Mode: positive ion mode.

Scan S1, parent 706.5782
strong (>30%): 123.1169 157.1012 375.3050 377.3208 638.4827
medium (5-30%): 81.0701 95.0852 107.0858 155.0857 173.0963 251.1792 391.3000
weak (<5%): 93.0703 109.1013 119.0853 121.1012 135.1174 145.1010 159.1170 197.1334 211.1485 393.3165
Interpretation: By mass alone: 157.1012 C12H13+, 155.0857 C12H11+, 123.1169 C9H15+, 107.0858 C8H11+, 95.0852 C7H11+, 81.0701 C6H9+. Candidate ion formulas, none certain: C46H76NO4+, score 0.46. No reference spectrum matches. It comes off at 21.4 min.

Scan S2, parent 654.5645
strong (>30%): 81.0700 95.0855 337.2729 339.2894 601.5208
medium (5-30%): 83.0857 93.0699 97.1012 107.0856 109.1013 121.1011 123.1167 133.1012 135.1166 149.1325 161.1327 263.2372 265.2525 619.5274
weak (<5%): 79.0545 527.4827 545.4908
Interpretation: Likely formula C39H72O6 ([M+NH4]+, ion C39H76NO6+). It comes off at 21.4 min.
Assigned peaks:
m/z 619.5274 C39H71O5+
m/z 601.5208 C39H69O4+
m/z 545.4908 C36H65O3+
m/z 527.4827 C36H63O2+
m/z 339.2894 C21H39O3+
m/z 337.2729 C21H37O3+
m/z 265.2525 C18H33O+
m/z 263.2372 C18H31O+
m/z 161.1327 C12H17+
m/z 149.1325 C11H17+
m/z 135.1166 C10H15+
m/z 133.1012 C10H13+
m/z 123.1167 C9H15+
m/z 121.1011 C9H13+
m/z 109.1013 C8H13+
m/z 107.0856 C8H11+
m/z 97.1012 C7H13+
m/z 95.0855 C7H11+
m/z 93.0699 C7H9+
m/z 83.0857 C6H11+
m/z 81.0700 C6H9+
m/z 79.0545 C6H7+

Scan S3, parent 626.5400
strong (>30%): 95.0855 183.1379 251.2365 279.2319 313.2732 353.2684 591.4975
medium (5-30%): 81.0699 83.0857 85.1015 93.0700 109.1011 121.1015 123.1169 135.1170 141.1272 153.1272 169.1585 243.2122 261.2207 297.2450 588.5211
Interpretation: Likely formula C37H68O6 ([M+NH4]+, ion C37H72NO6+). Class: Glycerolipids. It comes off at 21.4 min.
Assigned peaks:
m/z 591.4975 C37H67O5+
m/z 588.5211 C34H70NO6+
m/z 353.2684 C21H37O4+
m/z 313.2732 C19H37O3+
m/z 279.2319 C18H31O2+
m/z 261.2207 C18H29O+
m/z 251.2365 C17H31O+
m/z 183.1379 C11H19O2+
m/z 169.1585 C11H21O+
m/z 153.1272 C10H17O+
m/z 141.1272 C9H17O+
m/z 135.1170 C10H15+
m/z 123.1169 C9H15+
m/z 121.1015 C9H13+
m/z 109.1011 C8H13+
m/z 95.0855 C7H11+
m/z 93.0700 C7H9+
m/z 85.1015 C6H13+
m/z 83.0857 C6H11+
m/z 81.0699 C6H9+

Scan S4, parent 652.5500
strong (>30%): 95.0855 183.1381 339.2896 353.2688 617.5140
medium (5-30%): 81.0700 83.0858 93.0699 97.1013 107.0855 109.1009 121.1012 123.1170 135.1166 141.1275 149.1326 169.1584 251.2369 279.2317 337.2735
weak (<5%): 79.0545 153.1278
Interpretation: Ion formula probably C39H74NO6+. It comes off at 21.4 min.
Assigned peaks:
m/z 617.5140 C39H69O5+
m/z 353.2688 C21H37O4+
m/z 339.2896 C21H39O3+
m/z 337.2735 C21H37O3+
m/z 279.2317 C18H31O2+
m/z 251.2369 C17H31O+
m/z 183.1381 C11H19O2+
m/z 169.1584 C11H21O+
m/z 153.1278 C10H17O+
m/z 149.1326 C11H17+
m/z 141.1275 C9H17O+
m/z 135.1166 C10H15+
m/z 123.1170 C9H15+
m/z 121.1012 C9H13+
m/z 109.1009 C8H13+
m/z 107.0855 C8H11+
m/z 97.1013 C7H13+
m/z 95.0855 C7H11+
m/z 93.0699 C7H9+
m/z 83.0858 C6H11+
m/z 81.0700 C6H9+
m/z 79.0545 C6H7+

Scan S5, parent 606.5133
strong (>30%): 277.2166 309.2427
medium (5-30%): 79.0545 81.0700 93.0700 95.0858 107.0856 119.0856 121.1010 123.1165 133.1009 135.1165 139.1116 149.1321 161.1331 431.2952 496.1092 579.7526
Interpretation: Likely formula C37H64O5 ([M+NH4]+, ion C37H68NO5+). Class: Glycerolipids. It comes off at 21.4 min.
Assigned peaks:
m/z 309.2427 C19H33O3+
m/z 277.2166 C18H29O2+
m/z 161.1331 C12H17+
m/z 149.1321 C11H17+
m/z 139.1116 C9H15O+
m/z 135.1165 C10H15+
m/z 133.1009 C10H13+
m/z 123.1165 C9H15+
m/z 121.1010 C9H13+
m/z 119.0856 C9H11+
m/z 107.0856 C8H11+
m/z 95.0858 C7H11+
m/z 93.0700 C7H9+
m/z 81.0700 C6H9+
m/z 79.0545 C6H7+

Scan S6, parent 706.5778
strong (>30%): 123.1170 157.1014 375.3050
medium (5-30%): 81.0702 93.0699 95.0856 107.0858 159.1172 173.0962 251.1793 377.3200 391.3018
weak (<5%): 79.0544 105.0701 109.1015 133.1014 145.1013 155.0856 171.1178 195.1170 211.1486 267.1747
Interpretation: By mass alone: 159.1172 C12H15+, 157.1014 C12H13+, 123.1170 C9H15+, 107.0858 C8H11+, 95.0856 C7H11+, 93.0699 C7H9+, 81.0702 C6H9+. Candidate ion formulas, none certain: C46H76NO4+, score 0.49. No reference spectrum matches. It comes off at 21.4 min.

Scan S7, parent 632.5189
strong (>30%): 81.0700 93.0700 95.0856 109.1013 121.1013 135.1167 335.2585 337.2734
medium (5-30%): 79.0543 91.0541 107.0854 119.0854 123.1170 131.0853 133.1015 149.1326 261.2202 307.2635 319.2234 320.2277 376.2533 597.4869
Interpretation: By mass alone: 149.1326 C11H17+, 135.1167 C10H15+, 133.1015 C10H13+, 131.0853 C10H11+, 123.1170 C9H15+, 121.1013 C9H13+, 119.0854 C9H11+, 109.1013 C8H13+, 107.0854 C8H11+, 95.0856 C7H11+, 93.0700 C7H9+, 91.0541 C7H7+, 81.0700 C6H9+, 79.0543 C6H7+. No formula scored well. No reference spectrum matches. It comes off at 21.5 min.

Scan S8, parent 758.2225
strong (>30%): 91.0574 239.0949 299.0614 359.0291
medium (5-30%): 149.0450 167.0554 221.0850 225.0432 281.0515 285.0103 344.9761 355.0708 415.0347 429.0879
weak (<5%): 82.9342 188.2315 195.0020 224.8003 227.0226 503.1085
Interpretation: Reads as siloxane background ion. It comes off at 21.5 min.

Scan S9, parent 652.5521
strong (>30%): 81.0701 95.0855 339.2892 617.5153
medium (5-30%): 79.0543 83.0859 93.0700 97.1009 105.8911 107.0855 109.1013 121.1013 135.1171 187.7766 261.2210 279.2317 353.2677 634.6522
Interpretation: Ion formula probably C39H74NO6+. It comes off at 21.5 min.
Assigned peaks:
m/z 617.5153 C39H69O5+
m/z 353.2677 C21H37O4+
m/z 339.2892 C21H39O3+
m/z 279.2317 C18H31O2+
m/z 261.2210 C18H29O+
m/z 135.1171 C10H15+
m/z 121.1013 C9H13+
m/z 109.1013 C8H13+
m/z 107.0855 C8H11+
m/z 97.1009 C7H13+
m/z 95.0855 C7H11+
m/z 93.0700 C7H9+
m/z 83.0859 C6H11+
m/z 81.0701 C6H9+
m/z 79.0543 C6H7+

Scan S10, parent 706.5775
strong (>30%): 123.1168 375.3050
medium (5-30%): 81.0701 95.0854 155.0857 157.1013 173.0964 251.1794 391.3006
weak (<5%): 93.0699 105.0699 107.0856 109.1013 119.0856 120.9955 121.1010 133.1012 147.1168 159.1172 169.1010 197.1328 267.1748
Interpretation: Candidate ion formulas, none certain: C46H76NO4+, score 0.51. Assuming C46H76NO4+: peaks explained: 391.3006 C28H39O+, 375.3050 C28H39+, 267.1748 C19H23O+, 251.1794 C19H23+, 173.0964 C12H13O+, 157.1013 C12H13+, 155.0857 C12H11+, 147.1168 C11H15+, 123.1168 C9H15+, 119.0856 C9H11+, 107.0856 C8H11+, 105.0699 C8H9+, 95.0854 C7H11+, 93.0699 C7H9+, 81.0701 C6H9+. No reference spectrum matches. It comes off at 21.6 min.

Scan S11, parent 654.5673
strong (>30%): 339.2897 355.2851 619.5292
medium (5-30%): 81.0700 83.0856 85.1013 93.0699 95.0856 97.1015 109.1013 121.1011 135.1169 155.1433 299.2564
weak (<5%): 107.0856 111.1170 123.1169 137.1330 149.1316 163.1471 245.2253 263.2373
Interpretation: Ion formula probably C39H76NO6+. It comes off at 21.6 min.
Assigned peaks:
m/z 619.5292 C39H71O5+
m/z 355.2851 C21H39O4+
m/z 339.2897 C21H39O3+
m/z 155.1433 C10H19O+
m/z 135.1169 C10H15+
m/z 121.1011 C9H13+
m/z 109.1013 C8H13+
m/z 97.1015 C7H13+
m/z 95.0856 C7H11+
m/z 93.0699 C7H9+
m/z 85.1013 C6H13+
m/z 83.0856 C6H11+
m/z 81.0700 C6H9+

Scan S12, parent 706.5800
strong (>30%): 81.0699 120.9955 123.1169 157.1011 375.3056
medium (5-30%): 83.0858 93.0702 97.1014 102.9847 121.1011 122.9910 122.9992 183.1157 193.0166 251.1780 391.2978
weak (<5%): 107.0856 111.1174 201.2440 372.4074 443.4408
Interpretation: By mass alone: 157.1011 C12H13+, 123.1169 C9H15+, 121.1011 C9H13+, 97.1014 C7H13+, 93.0702 C7H9+, 83.0858 C6H11+, 81.0699 C6H9+. No formula scored well. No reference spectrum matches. It comes off at 21.7 min.

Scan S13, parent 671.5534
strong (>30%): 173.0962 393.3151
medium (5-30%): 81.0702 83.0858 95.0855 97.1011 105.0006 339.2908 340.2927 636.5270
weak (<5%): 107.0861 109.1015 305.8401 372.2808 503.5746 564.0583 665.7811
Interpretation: By mass alone: 97.1011 C7H13+, 95.0855 C7H11+, 83.0858 C6H11+, 81.0702 C6H9+. No formula scored well. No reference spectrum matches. It comes off at 21.7 min.

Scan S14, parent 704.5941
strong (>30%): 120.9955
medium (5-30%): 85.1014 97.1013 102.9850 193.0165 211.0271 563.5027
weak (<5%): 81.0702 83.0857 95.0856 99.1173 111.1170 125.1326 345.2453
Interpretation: By mass alone: 97.1013 C7H13+, 85.1014 C6H13+. No formula scored well. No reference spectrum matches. It comes off at 21.8 min.

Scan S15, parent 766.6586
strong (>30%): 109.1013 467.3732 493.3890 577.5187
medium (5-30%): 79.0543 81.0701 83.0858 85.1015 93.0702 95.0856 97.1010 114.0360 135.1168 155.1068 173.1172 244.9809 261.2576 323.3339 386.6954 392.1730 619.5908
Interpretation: Ion formula probably C46H88NO7+. It comes off at 21.8 min.
Assigned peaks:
m/z 577.5187 C37H69O4+
m/z 493.3890 C30H53O5+
m/z 467.3732 C28H51O5+
m/z 261.2576 C19H33+
m/z 173.1172 C9H17O3+
m/z 155.1068 C9H15O2+
m/z 135.1168 C10H15+
m/z 109.1013 C8H13+
m/z 97.1010 C7H13+
m/z 95.0856 C7H11+
m/z 93.0702 C7H9+
m/z 85.1015 C6H13+
m/z 83.0858 C6H11+
m/z 81.0701 C6H9+
m/z 79.0543 C6H7+

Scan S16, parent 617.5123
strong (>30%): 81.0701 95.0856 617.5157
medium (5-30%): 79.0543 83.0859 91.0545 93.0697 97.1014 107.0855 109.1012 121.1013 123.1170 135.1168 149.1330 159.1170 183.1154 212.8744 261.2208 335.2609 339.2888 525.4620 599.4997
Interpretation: Ion formula probably C39H69O5+. It comes off at 21.8 min.
Assigned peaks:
m/z 617.5157 C39H69O5+ (precursor)
m/z 339.2888 C21H39O3+
m/z 261.2208 C18H29O+
m/z 159.1170 C12H15+
m/z 149.1330 C11H17+
m/z 135.1168 C10H15+
m/z 123.1170 C9H15+
m/z 121.1013 C9H13+
m/z 109.1012 C8H13+
m/z 107.0855 C8H11+
m/z 97.1014 C7H13+
m/z 95.0856 C7H11+
m/z 93.0697 C7H9+
m/z 91.0545 C7H7+
m/z 83.0859 C6H11+
m/z 81.0701 C6H9+
m/z 79.0543 C6H7+

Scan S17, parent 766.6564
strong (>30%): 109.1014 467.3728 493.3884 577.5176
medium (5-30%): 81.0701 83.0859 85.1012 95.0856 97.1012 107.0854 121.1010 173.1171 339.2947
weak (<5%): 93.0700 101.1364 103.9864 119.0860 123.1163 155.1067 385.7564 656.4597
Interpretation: Ion formula probably C46H88NO7+. It comes off at 21.8 min.
Assigned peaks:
m/z 577.5176 C37H69O4+
m/z 493.3884 C30H53O5+
m/z 467.3728 C28H51O5+
m/z 173.1171 C9H17O3+
m/z 155.1067 C9H15O2+
m/z 123.1163 C9H15+
m/z 121.1010 C9H13+
m/z 109.1014 C8H13+
m/z 107.0854 C8H11+
m/z 97.1012 C7H13+
m/z 95.0856 C7H11+
m/z 93.0700 C7H9+
m/z 85.1012 C6H13+
m/z 83.0859 C6H11+
m/z 81.0701 C6H9+

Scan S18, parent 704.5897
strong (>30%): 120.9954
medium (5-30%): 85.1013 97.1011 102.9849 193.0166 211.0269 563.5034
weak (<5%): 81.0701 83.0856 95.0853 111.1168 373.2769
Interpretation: By mass alone: 97.1011 C7H13+, 85.1013 C6H13+. No formula scored well. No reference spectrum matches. It comes off at 21.8 min.

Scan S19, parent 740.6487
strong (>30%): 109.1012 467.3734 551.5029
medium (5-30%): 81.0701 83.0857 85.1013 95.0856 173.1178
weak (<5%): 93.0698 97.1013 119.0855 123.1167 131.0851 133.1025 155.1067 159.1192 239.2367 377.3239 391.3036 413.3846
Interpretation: By mass alone: 173.1178 C9H17O3+, 109.1012 C8H13+, 95.0856 C7H11+, 85.1013 C6H13+, 83.0857 C6H11+, 81.0701 C6H9+. No formula scored well. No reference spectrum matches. It comes off at 21.9 min.

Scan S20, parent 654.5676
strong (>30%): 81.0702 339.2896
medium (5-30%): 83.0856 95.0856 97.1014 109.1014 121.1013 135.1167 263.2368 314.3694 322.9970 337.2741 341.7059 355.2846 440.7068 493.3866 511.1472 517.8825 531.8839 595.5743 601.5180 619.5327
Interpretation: Ion formula probably C39H76NO6+. It comes off at 21.9 min.
Assigned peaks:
m/z 619.5327 C39H71O5+
m/z 601.5180 C39H69O4+
m/z 355.2846 C21H39O4+
m/z 339.2896 C21H39O3+
m/z 337.2741 C21H37O3+
m/z 263.2368 C18H31O+
m/z 135.1167 C10H15+
m/z 121.1013 C9H13+
m/z 109.1014 C8H13+
m/z 97.1014 C7H13+
m/z 95.0856 C7H11+
m/z 83.0856 C6H11+
m/z 81.0702 C6H9+

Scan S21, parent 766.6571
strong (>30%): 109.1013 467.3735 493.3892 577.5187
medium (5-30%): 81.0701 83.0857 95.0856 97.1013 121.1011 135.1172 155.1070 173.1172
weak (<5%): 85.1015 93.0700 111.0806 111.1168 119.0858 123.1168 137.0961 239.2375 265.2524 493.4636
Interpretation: Ion formula probably C46H88NO7+. It comes off at 21.9 min.
Assigned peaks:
m/z 577.5187 C37H69O4+
m/z 493.3892 C30H53O5+
m/z 467.3735 C28H51O5+
m/z 173.1172 C9H17O3+
m/z 155.1070 C9H15O2+
m/z 135.1172 C10H15+
m/z 121.1011 C9H13+
m/z 119.0858 C9H11+
m/z 109.1013 C8H13+
m/z 97.1013 C7H13+
m/z 95.0856 C7H11+
m/z 85.1015 C6H13+
m/z 83.0857 C6H11+
m/z 81.0701 C6H9+

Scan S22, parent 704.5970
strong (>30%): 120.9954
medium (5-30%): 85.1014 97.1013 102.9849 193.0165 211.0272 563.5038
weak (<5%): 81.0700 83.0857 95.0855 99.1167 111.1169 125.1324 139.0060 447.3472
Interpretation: By mass alone: 97.1013 C7H13+, 85.1014 C6H13+. No formula scored well. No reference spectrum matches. It comes off at 21.9 min.

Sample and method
Organism or sample type: Fusarium culmorum
MS platform: Q-Exactive
Preparation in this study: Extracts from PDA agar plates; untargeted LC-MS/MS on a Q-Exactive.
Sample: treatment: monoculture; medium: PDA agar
Project: Fusarium - Serratia Interaction
Tags: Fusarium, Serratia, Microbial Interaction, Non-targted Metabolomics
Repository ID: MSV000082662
